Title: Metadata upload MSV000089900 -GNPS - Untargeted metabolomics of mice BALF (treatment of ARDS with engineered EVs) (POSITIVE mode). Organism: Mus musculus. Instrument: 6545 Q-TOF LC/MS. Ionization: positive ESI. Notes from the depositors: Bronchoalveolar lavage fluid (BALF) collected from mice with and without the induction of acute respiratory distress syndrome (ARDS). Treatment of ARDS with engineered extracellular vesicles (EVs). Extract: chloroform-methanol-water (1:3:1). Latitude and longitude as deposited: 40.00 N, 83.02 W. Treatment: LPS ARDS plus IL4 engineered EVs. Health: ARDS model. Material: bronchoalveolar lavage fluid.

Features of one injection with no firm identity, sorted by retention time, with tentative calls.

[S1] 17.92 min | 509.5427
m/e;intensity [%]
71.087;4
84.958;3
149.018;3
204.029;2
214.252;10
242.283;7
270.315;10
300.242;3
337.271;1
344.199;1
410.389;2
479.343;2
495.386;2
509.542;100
Ion formula probably C33H69N2O+.

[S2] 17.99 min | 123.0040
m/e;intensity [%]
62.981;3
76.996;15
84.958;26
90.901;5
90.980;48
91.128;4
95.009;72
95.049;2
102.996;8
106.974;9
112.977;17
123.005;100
Likely inorganic or metal-containing ion. Estimated probability 0.80.

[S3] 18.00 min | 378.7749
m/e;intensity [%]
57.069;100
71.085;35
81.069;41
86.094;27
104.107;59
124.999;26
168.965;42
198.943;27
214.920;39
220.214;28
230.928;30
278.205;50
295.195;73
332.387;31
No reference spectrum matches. No formula scored well.

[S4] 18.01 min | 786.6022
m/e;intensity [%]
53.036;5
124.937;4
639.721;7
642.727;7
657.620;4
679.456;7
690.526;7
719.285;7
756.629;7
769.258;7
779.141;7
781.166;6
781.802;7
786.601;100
Ion formula probably C44H85NO8P+.

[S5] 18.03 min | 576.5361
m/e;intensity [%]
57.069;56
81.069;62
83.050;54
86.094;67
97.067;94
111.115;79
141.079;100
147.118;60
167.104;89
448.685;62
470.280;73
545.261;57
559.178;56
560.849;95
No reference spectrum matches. No formula scored well.

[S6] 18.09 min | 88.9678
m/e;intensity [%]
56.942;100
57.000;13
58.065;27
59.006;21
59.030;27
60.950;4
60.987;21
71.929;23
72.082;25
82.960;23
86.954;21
Likely inorganic or metal-containing ion. Estimated probability 0.80.

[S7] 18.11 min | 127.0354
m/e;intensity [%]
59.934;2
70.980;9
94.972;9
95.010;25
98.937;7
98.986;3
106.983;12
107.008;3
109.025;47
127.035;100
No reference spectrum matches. No formula scored well. Losses from the precursor: H2O to 109.025, CH4O to 95.010.

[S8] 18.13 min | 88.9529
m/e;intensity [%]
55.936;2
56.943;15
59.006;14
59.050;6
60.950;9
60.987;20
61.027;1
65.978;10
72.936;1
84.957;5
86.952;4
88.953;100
Likely inorganic or metal-containing ion. Estimated probability 0.80.

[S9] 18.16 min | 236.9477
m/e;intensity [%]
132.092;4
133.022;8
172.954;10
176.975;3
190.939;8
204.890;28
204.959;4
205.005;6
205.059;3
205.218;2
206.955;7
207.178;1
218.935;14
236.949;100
Ion formula probably C6H3Cl2N2O4+. This scan alone may not settle the call.

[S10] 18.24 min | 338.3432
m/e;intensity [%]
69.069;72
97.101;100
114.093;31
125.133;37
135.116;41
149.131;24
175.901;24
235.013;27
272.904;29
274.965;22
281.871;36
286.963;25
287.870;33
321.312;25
Ion formula probably C22H44NO+. This scan alone may not settle the call. Much of the strong signal is not assigned to this ion.

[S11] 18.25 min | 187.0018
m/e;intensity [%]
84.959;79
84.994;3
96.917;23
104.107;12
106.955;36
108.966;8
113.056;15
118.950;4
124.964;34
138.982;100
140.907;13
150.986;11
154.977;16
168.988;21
Likely inorganic or metal-containing ion. This scan alone may not settle the call. Estimated probability 0.77.

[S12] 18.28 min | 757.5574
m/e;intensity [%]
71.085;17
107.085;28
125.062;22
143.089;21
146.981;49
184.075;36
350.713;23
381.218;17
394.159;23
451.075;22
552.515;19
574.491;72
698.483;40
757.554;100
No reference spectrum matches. No formula scored well. Losses from the precursor: C3H9N to 698.483.

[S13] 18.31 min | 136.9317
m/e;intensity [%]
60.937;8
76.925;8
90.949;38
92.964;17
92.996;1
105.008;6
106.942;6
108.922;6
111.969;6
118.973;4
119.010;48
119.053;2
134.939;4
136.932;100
Likely inorganic or metal-containing ion. Estimated probability 0.80.

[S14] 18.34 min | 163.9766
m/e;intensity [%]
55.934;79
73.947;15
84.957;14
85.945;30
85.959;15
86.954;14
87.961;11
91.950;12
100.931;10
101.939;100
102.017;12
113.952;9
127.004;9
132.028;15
Likely inorganic or metal-containing ion. Estimated probability 0.80.

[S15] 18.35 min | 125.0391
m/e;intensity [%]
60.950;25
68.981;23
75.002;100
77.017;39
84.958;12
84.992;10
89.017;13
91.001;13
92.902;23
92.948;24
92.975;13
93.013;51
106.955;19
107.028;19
Reads as aluminium adduct ion (AlC2H10O4+). Estimated probability 0.68.

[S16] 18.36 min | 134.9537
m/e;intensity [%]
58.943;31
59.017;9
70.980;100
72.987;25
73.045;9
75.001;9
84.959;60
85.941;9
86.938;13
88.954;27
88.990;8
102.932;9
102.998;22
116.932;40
Likely inorganic or metal-containing ion. Estimated probability 0.80.

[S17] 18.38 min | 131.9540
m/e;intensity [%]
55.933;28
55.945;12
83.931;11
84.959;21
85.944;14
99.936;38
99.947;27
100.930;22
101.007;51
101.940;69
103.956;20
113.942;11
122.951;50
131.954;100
Likely inorganic or metal-containing ion. Estimated probability 0.80.

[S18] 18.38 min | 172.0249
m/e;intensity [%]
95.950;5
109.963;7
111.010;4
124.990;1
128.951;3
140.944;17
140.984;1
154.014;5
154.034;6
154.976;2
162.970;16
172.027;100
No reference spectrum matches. No formula scored well. Losses from the precursor: H2O to 154.014.

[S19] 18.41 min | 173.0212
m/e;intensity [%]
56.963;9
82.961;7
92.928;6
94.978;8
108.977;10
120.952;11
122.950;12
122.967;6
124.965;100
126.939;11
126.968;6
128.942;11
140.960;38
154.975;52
Likely inorganic or metal-containing ion. Estimated probability 0.80.

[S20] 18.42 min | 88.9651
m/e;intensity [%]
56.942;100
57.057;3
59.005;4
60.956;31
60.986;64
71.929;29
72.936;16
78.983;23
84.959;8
Likely inorganic or metal-containing ion. Estimated probability 0.80.

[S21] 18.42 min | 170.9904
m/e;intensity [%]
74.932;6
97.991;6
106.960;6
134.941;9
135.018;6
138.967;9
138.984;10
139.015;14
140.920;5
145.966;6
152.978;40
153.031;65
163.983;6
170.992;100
Reads as calcium adduct ion (CaC4H7N2OS+). Estimated probability 0.69.

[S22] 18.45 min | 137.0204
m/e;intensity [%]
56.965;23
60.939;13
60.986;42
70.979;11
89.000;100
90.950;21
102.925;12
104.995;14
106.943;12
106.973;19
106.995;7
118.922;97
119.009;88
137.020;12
Likely inorganic or metal-containing ion. Estimated probability 0.80.

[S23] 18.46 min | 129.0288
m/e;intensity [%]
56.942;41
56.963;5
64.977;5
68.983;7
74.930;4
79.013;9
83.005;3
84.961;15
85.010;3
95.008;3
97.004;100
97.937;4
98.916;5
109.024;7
Likely inorganic or metal-containing ion. This scan alone may not settle the call. Estimated probability 0.77.

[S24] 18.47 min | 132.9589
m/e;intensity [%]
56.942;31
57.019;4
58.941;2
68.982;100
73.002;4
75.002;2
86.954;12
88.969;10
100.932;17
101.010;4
Likely inorganic or metal-containing ion. Estimated probability 0.80.

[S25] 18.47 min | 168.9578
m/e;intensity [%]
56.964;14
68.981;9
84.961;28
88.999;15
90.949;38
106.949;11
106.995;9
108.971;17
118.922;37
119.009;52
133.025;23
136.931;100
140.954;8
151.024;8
Likely inorganic or metal-containing ion. Estimated probability 0.80.

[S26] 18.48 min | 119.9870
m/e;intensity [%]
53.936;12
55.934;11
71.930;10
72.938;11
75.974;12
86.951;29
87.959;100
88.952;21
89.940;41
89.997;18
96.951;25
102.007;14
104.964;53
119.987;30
Likely inorganic or metal-containing ion. Estimated probability 0.80.

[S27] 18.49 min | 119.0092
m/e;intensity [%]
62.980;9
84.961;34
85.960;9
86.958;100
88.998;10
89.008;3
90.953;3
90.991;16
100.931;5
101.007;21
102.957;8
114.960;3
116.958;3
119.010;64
Likely inorganic or metal-containing ion. Estimated probability 0.80.

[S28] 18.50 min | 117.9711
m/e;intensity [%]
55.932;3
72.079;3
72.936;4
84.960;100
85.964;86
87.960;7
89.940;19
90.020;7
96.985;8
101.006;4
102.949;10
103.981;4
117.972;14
Likely inorganic or metal-containing ion. Estimated probability 0.80.

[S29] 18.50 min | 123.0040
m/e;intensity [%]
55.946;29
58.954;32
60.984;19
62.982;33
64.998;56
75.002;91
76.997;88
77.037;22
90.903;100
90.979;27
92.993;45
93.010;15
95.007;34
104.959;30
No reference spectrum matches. No formula scored well. Losses from the precursor: CH2O to 92.993, CH4O to 90.979, C2H4O2 to 62.982.
